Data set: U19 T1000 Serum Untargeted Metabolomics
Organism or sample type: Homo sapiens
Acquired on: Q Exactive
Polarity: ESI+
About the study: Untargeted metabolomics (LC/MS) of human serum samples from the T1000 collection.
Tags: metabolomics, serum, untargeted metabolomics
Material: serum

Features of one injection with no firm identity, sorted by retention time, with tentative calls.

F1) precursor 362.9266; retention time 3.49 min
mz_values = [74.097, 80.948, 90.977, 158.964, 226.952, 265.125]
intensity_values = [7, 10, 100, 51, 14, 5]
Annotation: Probably not a sample metabolite as such: salt cluster ion, C5H5O10Na6+. Estimated probability 0.94.

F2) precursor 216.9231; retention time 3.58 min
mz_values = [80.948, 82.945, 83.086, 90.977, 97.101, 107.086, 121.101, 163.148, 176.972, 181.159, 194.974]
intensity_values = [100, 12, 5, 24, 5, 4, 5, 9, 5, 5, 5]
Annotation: Probably not a sample metabolite as such: salt cluster ion, C2O2ClF3Na3+. Estimated probability 0.97.

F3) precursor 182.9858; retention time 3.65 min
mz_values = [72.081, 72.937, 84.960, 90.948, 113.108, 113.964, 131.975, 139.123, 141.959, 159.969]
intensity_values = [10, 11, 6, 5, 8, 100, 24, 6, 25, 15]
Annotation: Likely inorganic or metal-containing ion. Estimated probability 0.80.

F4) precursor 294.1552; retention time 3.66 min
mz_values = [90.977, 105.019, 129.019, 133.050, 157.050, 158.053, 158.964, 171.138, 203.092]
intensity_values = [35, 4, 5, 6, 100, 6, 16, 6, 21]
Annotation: Likely Triethyl citrate, CCOC(=O)CC(O)(CC(=O)OCC)C(=O)OCC (C12H20O7, [M+NH4]+). Estimated probability 0.89.
Ranked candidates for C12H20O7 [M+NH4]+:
- 89% Triethyl citrate, CCOC(=O)CC(O)(CC(=O)OCC)C(=O)OCC
- 11% other
Fragment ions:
- m/z 203.092 C9H15O5+ (loss of C3H9NO2)
- m/z 171.138 C10H19O2+
- m/z 157.050 C7H9O4+
- m/z 133.050 C5H9O4+
- m/z 129.019 C5H5O4+
- m/z 105.019 C3H5O4+

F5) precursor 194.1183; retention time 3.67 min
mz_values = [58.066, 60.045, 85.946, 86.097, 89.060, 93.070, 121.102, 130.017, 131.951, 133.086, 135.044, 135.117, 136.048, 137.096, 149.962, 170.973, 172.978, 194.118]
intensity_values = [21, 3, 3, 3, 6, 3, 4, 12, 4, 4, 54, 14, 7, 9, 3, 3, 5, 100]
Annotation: Tentative composition C11H16NO2+. Estimated probability 0.62.
Ranked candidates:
- 34% (3-carboxyphenyl)methyl-trimethylazanium, C[N+](C)(C)Cc1cccc(C(=O)O)c1 as [M]+
- 12% (4-carboxyphenyl)methyl-trimethylazanium, C[N+](C)(C)Cc1ccc(C(=O)O)cc1 as [M]+
- 5% 1,3-Benzodioxolylbutanamine, CCC(N)Cc1ccc2c(c1)OCO2 as [M+H]+
- 49% other
Fragment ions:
- m/z 194.118 precursor
- m/z 137.096 C9H13O+ (loss of C2H3NO)
- m/z 135.117 C10H15+ (loss of CHNO2)
- m/z 135.044 C8H7O2+ (loss of C3H9N)
- m/z 121.102 C9H13+ (loss of C2H3NO2)
- m/z 93.070 C7H9+
- m/z 86.097 C5H12N+
- m/z 60.045 C2H6NO+
- m/z 58.066 C3H8N+

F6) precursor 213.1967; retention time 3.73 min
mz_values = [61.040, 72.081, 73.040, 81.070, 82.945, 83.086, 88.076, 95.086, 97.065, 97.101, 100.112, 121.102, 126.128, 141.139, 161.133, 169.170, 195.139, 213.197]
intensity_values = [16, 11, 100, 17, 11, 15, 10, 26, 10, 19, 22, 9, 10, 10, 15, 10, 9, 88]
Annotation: Ion C12H25N2O+, likely [M+H]+ of C12H24N2O; structure open. Estimated probability 0.85.
Fragment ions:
- m/z 213.197 precursor
- m/z 169.170 C10H21N2+ (loss of C2H4O)
- m/z 141.139 C8H17N2+ (loss of C4H8O)
- m/z 126.128 C8H16N+ (loss of C4H9NO)
- m/z 121.102 C9H13+ (loss of C3H12N2O)
- m/z 100.112 C6H14N+
- m/z 97.101 C7H13+
- m/z 97.065 C6H9O+
- m/z 95.086 C7H11+
- m/z 88.076 C4H10NO+
- m/z 83.086 C6H11+
- m/z 81.070 C6H9+
- m/z 73.040 C2H5N2O+
- m/z 72.081 C4H10N+

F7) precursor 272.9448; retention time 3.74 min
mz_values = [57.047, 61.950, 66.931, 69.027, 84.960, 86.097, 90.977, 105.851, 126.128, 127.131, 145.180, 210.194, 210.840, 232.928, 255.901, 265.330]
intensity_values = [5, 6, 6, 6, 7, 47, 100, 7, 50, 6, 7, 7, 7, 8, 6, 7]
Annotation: Likely inorganic or metal-containing ion. A better scan would help confirm this. Estimated probability 0.78.

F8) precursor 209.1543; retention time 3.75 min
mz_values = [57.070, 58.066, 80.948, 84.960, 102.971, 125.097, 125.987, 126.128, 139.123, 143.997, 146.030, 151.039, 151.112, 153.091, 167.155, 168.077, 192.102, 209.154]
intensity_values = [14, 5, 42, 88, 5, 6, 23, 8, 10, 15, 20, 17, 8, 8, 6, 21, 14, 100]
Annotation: Tentative composition C13H21O2+. A better scan would help confirm this. Much of the strong signal is not assigned to this ion.
